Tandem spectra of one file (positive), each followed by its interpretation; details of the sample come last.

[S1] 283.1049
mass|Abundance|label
283.102|1.00|C14H16N2NaO3+ (precursor)
281.155|0.23|
147.090|0.18|C9H11N2+
118.086|0.14|C5H12NO2+
176.119|0.14|C12H16O+•
109.063|0.13|C7H9O+
84.084|0.11|
120.079|0.11|
227.115|0.10|C12H16N2NaO+ (loss of C2O2)
237.118|0.10|
Result: Ion formula C14H16N2NaO3+; adduct and structure open. This ion alone may not settle the call. Confidence 0.97. Eluted at 1.3 min.

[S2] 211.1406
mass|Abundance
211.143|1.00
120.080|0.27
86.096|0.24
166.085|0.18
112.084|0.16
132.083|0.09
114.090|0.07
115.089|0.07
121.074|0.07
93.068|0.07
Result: By mass alone: 86.096 C5H12N+. Often a marker: 86.096 (leucine or isoleucine immonium); isomers are possible. Formula: undetermined. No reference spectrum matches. Eluted at 1.2 min.

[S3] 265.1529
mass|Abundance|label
120.080|1.00|
265.154|0.20|C14H21N2O3+ (precursor)
157.131|0.14|
121.083|0.11|
86.098|0.11|
219.146|0.10|
103.051|0.07|C3H7N2O2+
244.161|0.07|
185.124|0.06|
205.108|0.05|
Result: Likely formula C14H20N2O3 ([M+H]+, ion C14H21N2O3+). This scan alone may not settle the call. Confidence 0.87. Eluted at 1.3 min.
Ranked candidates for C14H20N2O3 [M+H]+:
  13% Phenylalanylvaline, CC(C)C(NC(=O)C(N)Cc1ccccc1)C(=O)O
  87% something else

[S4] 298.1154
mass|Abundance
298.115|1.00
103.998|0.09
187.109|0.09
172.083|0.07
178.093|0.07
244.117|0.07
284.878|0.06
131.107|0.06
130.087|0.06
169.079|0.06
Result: Ion formula probably C14H17N3NaO3+. This ion alone may not settle the call. Eluted at 1.2 min.

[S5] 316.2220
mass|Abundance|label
199.180|1.00|C11H23N2O+
86.095|0.66|C5H12N+
227.177|0.30|
314.120|0.15|
203.051|0.12|
283.058|0.10|
195.112|0.10|
254.124|0.10|
171.057|0.10|
313.055|0.10|
Result: Likely formula C15H29N3O4 ([M+H]+, ion C15H30N3O4+). This scan alone may not settle the call. Confidence 0.74. Eluted at 1.3 min.
Ranked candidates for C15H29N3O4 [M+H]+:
  15% Leu-Leu-Ala, CC(C)CC(N)C(=O)NC(CC(C)C)C(=O)NC(C)C(=O)O
  8% Ile-Ile-Ala, CCC(C)C(N)C(=O)NC(C(=O)NC(C)C(=O)O)C(C)CC
  7% Ile-Leu-Ala, CCC(C)C(N)C(=O)NC(CC(C)C)C(=O)NC(C)C(=O)O
  6% Leu-Ile-Ala, CCC(C)C(NC(=O)C(N)CC(C)C)C(=O)NC(C)C(=O)O
  4% Leu-Ala-Leu, CC(C)CC(N)C(=O)NC(C)C(=O)NC(CC(C)C)C(=O)O
  60% something else

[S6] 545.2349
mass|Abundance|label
283.105|1.00|
545.238|0.34|C25H33N6O8+ (precursor)
284.135|0.26|
159.090|0.25|
284.115|0.18|
125.064|0.16|
256.143|0.15|C15H18N3O+
130.065|0.11|C9H8N+
132.079|0.11|
399.171|0.11|C16H25N5O7+•
Result: Ion formula probably C25H33N6O8+. This scan alone may not settle the call. Confidence 0.78. Eluted at 1.3 min.

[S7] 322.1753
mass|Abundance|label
120.080|1.00|
223.107|0.66|C11H15N2O3+ (loss of C5H9NO)
219.149|0.66|C13H19N2O+
247.145|0.24|C14H19N2O2+ (loss of C2H5NO2)
220.150|0.08|
121.083|0.08|
224.108|0.06|
322.172|0.05|
103.049|0.03|
248.150|0.03|
Result: Likely Val-Phe-Gly, CC(C)C(N)C(=O)NC(Cc1ccccc1)C(=O)NCC(=O)O or a close isomer (C16H23N3O4, [M+H]+). Confidence 0.79. Eluted at 1.2 min.
Ranked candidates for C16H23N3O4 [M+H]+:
  79% Val-Phe-Gly, CC(C)C(N)C(=O)NC(Cc1ccccc1)C(=O)NCC(=O)O
  21% something else

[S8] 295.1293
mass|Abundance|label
120.079|1.00|
166.084|0.62|
84.042|0.27|
149.054|0.10|C4H9N2O4+
248.138|0.10|
253.121|0.10|
175.126|0.10|
228.754|0.09|
277.023|0.09|
130.106|0.09|
Result: Tentatively Glutamylphenylalanine, NC(CCC(=O)NC(Cc1ccccc1)C(=O)O)C(=O)O (C14H18N2O5, [M+H]+). Confidence 0.58. Eluted at 1.3 min.
Ranked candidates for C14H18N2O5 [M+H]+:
  58% Glutamylphenylalanine, NC(CCC(=O)NC(Cc1ccccc1)C(=O)O)C(=O)O
  42% something else

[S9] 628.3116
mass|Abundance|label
628.313|1.00|C27H46N7O8S+ (precursor)
244.163|0.17|
104.053|0.14|C4H10NS+
147.111|0.07|
130.084|0.04|
84.080|0.04|C5H10N+
245.165|0.04|
129.098|0.02|
155.078|0.02|
137.078|0.02|
Result: Likely formula C27H45N7O8S ([M+H]+, ion C27H46N7O8S+). This scan alone may not settle the call. Confidence 0.89. Eluted at 1.4 min.
Ranked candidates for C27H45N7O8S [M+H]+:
  16% CSCCC(NC(=O)C(C)NC(=O)C1CCC(=O)N1)C(=O)NC(C)C(=O)N1CCCC1C(=O)NC(CCCCN)C(=O)O (in silico)
  84% something else

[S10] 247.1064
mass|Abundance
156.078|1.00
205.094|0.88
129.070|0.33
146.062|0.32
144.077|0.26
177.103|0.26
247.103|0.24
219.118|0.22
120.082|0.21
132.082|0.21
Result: Ion formula probably C13H15N2O3+. Eluted at 1.3 min.

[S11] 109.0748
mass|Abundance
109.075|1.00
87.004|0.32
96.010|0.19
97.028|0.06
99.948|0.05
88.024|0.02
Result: Ion formula probably C6H9N2+. Eluted at 1.3 min.

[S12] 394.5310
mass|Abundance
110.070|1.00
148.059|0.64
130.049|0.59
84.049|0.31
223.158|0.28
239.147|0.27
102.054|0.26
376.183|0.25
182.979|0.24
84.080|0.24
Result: By mass alone: 102.054 C4H8NO2+, 84.080 C5H10N+. Often a marker: 84.080 (lysine or pipecolate immonium); isomers are possible. Formula: undetermined. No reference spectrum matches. Eluted at 1.2 min.

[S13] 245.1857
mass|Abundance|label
86.095|1.00|C5H12N+
245.186|0.16|C12H25N2O3+ (precursor)
120.080|0.11|
132.100|0.09|
199.173|0.08|
84.053|0.05|
156.072|0.05|
84.080|0.04|C5H10N+
213.120|0.03|
110.067|0.03|
Result: Likely formula C12H24N2O3 ([M+H]+, ion C12H25N2O3+). This scan alone may not settle the call. Confidence 0.76. Eluted at 1.4 min.

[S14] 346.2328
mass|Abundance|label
86.095|1.00|C5H12N+
199.180|0.65|C11H23N2O+
227.176|0.59|C12H23N2O2+
233.150|0.25|C10H21N2O4+
229.119|0.19|C10H17N2O4+
201.121|0.14|
168.083|0.13|
110.066|0.12|
257.115|0.12|
199.089|0.12|
Result: Ion formula probably C16H32N3O5+. This scan alone may not settle the call. Confidence 0.65. Eluted at 1.2 min.
Ranked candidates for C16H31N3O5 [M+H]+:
  6% Ile-Ile-Thr, CCC(C)C(N)C(=O)NC(C(=O)NC(C(=O)O)C(C)O)C(C)CC
  3% CCC(C)C(N)C(=O)NC(C(=O)NC(CCO)C(=O)O)C(C)CC (in silico)
  3% Leu-Leu-Thr, CC(C)CC(N)C(=O)NC(CC(C)C)C(=O)NC(C(=O)O)C(C)O
  88% something else

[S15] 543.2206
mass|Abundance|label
283.104|1.00|
120.079|0.15|
209.094|0.07|C13H14NaO+
284.114|0.07|
530.225|0.06|
541.343|0.04|
268.137|0.04|
331.156|0.04|
132.083|0.04|
301.100|0.03|
Result: Ion formula C28H32N4NaO6+; adduct and structure open. This scan alone may not settle the call. Confidence 0.96. Eluted at 1.4 min.

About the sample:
Study organism: Homo sapiens
MS platform: maXis
Preparation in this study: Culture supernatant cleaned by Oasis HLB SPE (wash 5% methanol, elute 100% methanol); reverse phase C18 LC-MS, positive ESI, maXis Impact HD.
Run details: extract: SPE, 100% methanol elution; material: culture supernatant; method: C18 reverse phase, positive ESI, maXis Impact HD; setting: anaerobic; strain: Veillonella montpellierensis DNF00314; medium: tryptic soy broth
Study: HMP cultures full set
Keywords: bacteria, cultures, gut
